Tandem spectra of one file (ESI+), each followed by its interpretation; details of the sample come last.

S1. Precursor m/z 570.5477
266.2570[11], 268.2639[11] [C17H34NO+], 298.3107[26] [C19H40NO+], 534.5211[23] [C35H68NO2+ (loss of 2 H2O)], 552.5343[63] [C35H70NO3+ (loss of H2O)], 553.5418[28], 568.4077[15], 568.4545[15], 568.5829[12], 570.5480[100] [C35H72NO4+ precursor]
-> Best ion formula, uncertain: C35H72NO4+. Estimated probability 0.60. RT = 9.8 min

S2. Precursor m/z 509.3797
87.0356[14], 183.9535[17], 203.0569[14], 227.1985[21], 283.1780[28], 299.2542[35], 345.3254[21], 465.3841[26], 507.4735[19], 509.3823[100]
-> Best ion formula, uncertain: C30H53O6+. This scan alone may not settle the call. RT = 9.0 min

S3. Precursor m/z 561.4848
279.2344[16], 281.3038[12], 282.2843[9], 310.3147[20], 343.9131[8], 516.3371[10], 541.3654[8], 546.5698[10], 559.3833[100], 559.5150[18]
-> Best ion formula, uncertain: C36H65O4+. This scan alone may not settle the call. Some main peaks are unassigned, so the spectrum may be mixed. RT = 10.0 min

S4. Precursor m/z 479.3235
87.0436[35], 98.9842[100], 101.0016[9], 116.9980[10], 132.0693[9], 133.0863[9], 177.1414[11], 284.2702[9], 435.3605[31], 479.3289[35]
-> By mass alone: 133.0863 C6H13O3+, 87.0436 C4H7O2+. RT = 9.4 min

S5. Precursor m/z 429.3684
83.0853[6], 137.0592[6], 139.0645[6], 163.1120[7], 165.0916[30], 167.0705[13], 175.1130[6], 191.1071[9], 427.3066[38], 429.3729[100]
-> By mass alone: 165.0916 C10H13O2+, 163.1120 C11H15O+, 83.0853 C6H11+. RT = 9.4 min

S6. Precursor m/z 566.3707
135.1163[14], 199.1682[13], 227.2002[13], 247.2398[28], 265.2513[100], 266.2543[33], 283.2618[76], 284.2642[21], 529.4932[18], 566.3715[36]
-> By mass alone: 135.1163 C10H15+. RT = 8.8 min

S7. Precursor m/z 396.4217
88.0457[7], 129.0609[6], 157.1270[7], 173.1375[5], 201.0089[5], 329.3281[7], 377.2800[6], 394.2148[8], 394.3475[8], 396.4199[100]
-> Best ion formula, uncertain: C26H54NO+. This scan alone may not settle the call. RT = 9.5 min

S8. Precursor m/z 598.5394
89.0584[9], 117.0911[20] [C6H13O2+], 141.1308[7], 175.1339[8], 229.0027[8], 254.8491[11], 299.2200[9] [C17H31O4+], 299.2591[100] [C18H35O3+], 302.2153[8], 596.4714[9]
-> Ion C36H72NO5+, likely [M+NH4]+ of C36H68O5; structure open. Class: Glycerolipids. Estimated probability 0.84. RT = 9.6 min

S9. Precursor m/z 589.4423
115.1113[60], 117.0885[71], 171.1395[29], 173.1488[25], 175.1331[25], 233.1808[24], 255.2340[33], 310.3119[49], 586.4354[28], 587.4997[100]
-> Best ion formula, uncertain: C36H61O6+. This scan alone may not settle the call. Some main peaks are unassigned, so the spectrum may be mixed. RT = 8.9 min

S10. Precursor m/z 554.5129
83.0836[14], 124.0872[21], 145.0849[18] [C7H13O3+], 149.1309[14], 252.2675[20] [C17H34N+], 264.2696[100] [C18H34N+], 265.2520[16] [C18H33O+], 506.4894[18] [C33H64NO2+ (loss of CH4O2)], 518.4877[20], 536.5021[36] [C34H66NO3+ (loss of H2O)]
-> Ion C34H68NO4+, likely [M+H]+ of C34H67NO4; structure open. Estimated probability 0.98. RT = 9.6 min

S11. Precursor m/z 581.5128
97.0988[8], 247.2421[11] [C18H31+], 263.2369[5] [C18H31O+], 265.2528[15] [C18H33O+], 282.2774[5], 283.2616[47] [C18H35O2+], 284.2672[7], 299.2589[100] [C18H35O3+], 300.2614[21], 547.5059[9]
-> Best ion formula, uncertain: C36H69O5+. Estimated probability 0.54. RT = 9.6 min

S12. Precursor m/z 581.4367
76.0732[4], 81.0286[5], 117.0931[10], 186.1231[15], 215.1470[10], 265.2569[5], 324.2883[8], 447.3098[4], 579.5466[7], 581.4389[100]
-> Best ion formula, uncertain: C32H62NaO7+. This scan alone may not settle the call. RT = 9.3 min

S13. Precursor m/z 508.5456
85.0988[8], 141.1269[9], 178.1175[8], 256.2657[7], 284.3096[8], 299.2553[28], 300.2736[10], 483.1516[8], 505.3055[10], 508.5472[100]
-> Best ion formula, uncertain: C34H70NO+. This scan alone may not settle the call. RT = 9.0 min

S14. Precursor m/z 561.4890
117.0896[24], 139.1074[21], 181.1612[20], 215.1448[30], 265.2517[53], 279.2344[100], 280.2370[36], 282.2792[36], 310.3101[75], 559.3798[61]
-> Best ion formula, uncertain: C36H65O4+. Some main peaks are unassigned, so the spectrum may be mixed. RT = 9.1 min

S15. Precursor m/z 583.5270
199.1668[11], 247.2433[13], 265.2527[52] [C18H33O+], 266.2618[8], 283.2624[100] [C18H35O2+], 284.2672[18], 299.2597[32], 529.5013[8], 547.5049[12] [C36H67O3+ (loss of 2 H2O)], 548.5086[9]
-> The ion is C36H71O5+. This scan alone may not settle the call. Estimated probability 0.96. RT = 9.7 min.
Chance of each structure for C36H70O5 [M+H]+: 0.18 12-(12-hydroxyoctadecanoyloxy)octadecanoic acid, CCCCCCC(O)CCCCCCCCCCC(=O)OC(CCCCCC)CCCCCCCCCCC(=O)O; 0.07 12-(7-hydroxyoctadecanoyloxy)octadecanoic acid, CCCCCCCCCCCC(O)CCCCCC(=O)OC(CCCCCC)CCCCCCCCCCC(=O)O; 0.04 2-(2-hexadecanoyloxyethoxy)ethyl hexadecanoate, CCCCCCCCCCCCCCCC(=O)OCCOCCOC(=O)CCCCCCCCCCCCCCC; 0.03 4-(12-hydroxyoctadecanoyloxy)octadecanoic acid, CCCCCCCCCCCCCCC(CCC(=O)O)OC(=O)CCCCCCCCCCC(O)CCCCCC; 0.68 other

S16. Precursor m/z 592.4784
115.1106[24] [C7H15O+], 117.0884[24], 199.1699[97] [C12H23O2+], 227.2010[100] [C14H27O2+], 233.1776[23] [C15H23NO+•], 310.3110[37] [C20H40NO+], 311.3027[42], 327.3350[24], 339.3252[38] [C22H43O2+], 592.4807[35] [C32H66NO8+ precursor]
-> Best ion formula, uncertain: C32H66NO8+. This scan alone may not settle the call. Estimated probability 0.77. RT = 8.8 min

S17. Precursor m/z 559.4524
87.0406[16], 88.0476[7], 98.9908[9], 124.0857[24], 227.2009[100] [C14H27O2+], 228.2018[24], 300.0529[7], 457.2761[7], 557.3934[10], 557.4579[8]
-> Best ion formula, uncertain: C32H63O7+. This scan alone may not settle the call. Estimated probability 0.81. RT = 9.3 min.
Chance of each structure for C32H62O7 [M+H]+: 0.13 CCCCCCCCCCCC(=O)OCCOCCOCCOCCOC(=O)CCCCCCCCCCC; 0.87 other

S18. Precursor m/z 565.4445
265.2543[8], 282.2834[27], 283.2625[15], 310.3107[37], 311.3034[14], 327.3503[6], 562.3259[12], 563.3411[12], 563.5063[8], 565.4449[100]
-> Best ion formula, uncertain: C32H62NaO6+. This ion alone may not settle the call. RT = 9.9 min

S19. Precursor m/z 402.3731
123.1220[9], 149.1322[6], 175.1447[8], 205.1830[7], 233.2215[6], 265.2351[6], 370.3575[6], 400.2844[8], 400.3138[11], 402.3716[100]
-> Best ion formula, uncertain: C27H48NO+. This scan alone may not settle the call. RT = 9.5 min

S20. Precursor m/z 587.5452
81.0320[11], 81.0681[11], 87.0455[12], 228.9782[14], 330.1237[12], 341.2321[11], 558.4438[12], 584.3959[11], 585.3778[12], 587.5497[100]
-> The ion is C36H72N2NaO2+. This ion alone may not settle the call. RT = 9.1 min

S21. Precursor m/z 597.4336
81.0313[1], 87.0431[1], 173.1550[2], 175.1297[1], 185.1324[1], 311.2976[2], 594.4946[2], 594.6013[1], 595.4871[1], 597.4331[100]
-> Best ion formula, uncertain: C32H62NaO8+. This ion alone may not settle the call. RT = 8.8 min

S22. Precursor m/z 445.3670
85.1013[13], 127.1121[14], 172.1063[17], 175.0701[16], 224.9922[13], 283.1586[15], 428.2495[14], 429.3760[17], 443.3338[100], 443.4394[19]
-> Best ion formula, uncertain: C29H49O3+. This scan alone may not settle the call. RT = 9.3 min

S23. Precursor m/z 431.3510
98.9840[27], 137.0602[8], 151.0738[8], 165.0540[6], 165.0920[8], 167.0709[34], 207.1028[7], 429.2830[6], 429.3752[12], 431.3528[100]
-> Best ion formula, uncertain: C28H47O3+. This scan alone may not settle the call. RT = 9.3 min

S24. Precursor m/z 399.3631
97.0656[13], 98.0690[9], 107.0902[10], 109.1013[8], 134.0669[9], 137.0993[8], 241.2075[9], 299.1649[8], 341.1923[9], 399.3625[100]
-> Best ion formula, uncertain: C28H47O+. This scan alone may not settle the call. RT = 9.7 min

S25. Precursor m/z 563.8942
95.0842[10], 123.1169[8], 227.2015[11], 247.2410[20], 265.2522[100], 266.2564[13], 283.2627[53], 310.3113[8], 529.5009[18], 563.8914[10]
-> By mass alone: 123.1169 C9H15+. RT = 8.8 min

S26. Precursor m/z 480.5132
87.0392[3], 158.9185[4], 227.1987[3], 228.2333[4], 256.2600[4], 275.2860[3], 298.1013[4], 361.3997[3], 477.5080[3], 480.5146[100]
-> Best ion formula, uncertain: C32H66NO+. RT = 9.6 min

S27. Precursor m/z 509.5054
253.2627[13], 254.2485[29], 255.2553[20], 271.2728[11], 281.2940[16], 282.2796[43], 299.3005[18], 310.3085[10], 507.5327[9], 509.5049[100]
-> The ion is C32H65N2O2+. This scan alone may not settle the call. RT = 9.8 min

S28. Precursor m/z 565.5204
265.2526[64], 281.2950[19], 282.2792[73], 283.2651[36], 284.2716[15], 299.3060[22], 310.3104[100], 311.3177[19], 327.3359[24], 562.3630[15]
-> Best ion formula, uncertain: C36H69O4+. Some main peaks are unassigned, so the spectrum may be mixed. RT = 9.5 min

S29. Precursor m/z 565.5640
281.2961[15] [C18H37N2+], 282.2791[71] [C18H36NO+], 283.2815[13], 299.3041[17] [C18H39N2O+], 309.3269[14] [C20H41N2+], 310.3112[83] [C20H40NO+], 311.3117[18], 327.3365[22] [C20H43N2O+], 328.3419[4], 565.5667[100] [C36H73N2O2+ precursor]
-> Likely N-[2-(hexadecanoylamino)ethyl]octadecanamide, CCCCCCCCCCCCCCCCCC(=O)NCCNC(=O)CCCCCCCCCCCCCCC or a close isomer (C36H72N2O2, [M+H]+). Class: Fatty Acyls. Estimated probability 0.73. RT = 9.3 min.
Chance of each structure for C36H72N2O2 [M+H]+: 0.73 N-[2-(hexadecanoylamino)ethyl]octadecanamide, CCCCCCCCCCCCCCCCCC(=O)NCCNC(=O)CCCCCCCCCCCCCCC; 0.27 other

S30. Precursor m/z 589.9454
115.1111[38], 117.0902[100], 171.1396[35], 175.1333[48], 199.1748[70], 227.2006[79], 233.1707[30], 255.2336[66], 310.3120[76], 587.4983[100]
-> Unknown. RT = 8.9 min

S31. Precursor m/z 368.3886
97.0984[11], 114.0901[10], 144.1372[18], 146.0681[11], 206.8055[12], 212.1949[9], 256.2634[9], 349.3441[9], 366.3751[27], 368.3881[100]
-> The ion is C24H50NO+. RT = 9.0 min

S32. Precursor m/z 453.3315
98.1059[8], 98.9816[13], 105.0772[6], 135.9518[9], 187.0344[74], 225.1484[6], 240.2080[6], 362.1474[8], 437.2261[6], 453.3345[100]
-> Best ion formula, uncertain: C23H50O6P+. This scan alone may not settle the call. RT = 9.2 min

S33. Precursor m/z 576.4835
117.0889[14], 199.1682[8] [C12H23O2+], 227.2015[100] [C14H27O2+], 228.2013[12], 233.1740[6] [C12H25O4+], 240.9871[5], 255.2324[6] [C16H31O2+], 559.4520[6], 573.3560[5], 576.4898[14]
-> Best ion formula, uncertain: C32H66NO7+. Estimated probability 0.60. RT = 9.3 min

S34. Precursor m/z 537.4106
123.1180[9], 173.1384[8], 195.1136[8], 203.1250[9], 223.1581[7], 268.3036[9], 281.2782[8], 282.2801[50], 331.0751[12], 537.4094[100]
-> Best ion formula, uncertain: C30H58NaO6+. This ion alone may not settle the call. RT = 9.4 min

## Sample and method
Species: Homo sapiens
Instrument: maXis
Study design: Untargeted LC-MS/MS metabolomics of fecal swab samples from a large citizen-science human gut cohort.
Material: feces
Extract: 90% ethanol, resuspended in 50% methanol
Dataset: AmericanGut3K dataset
Tags: Fecal
Repository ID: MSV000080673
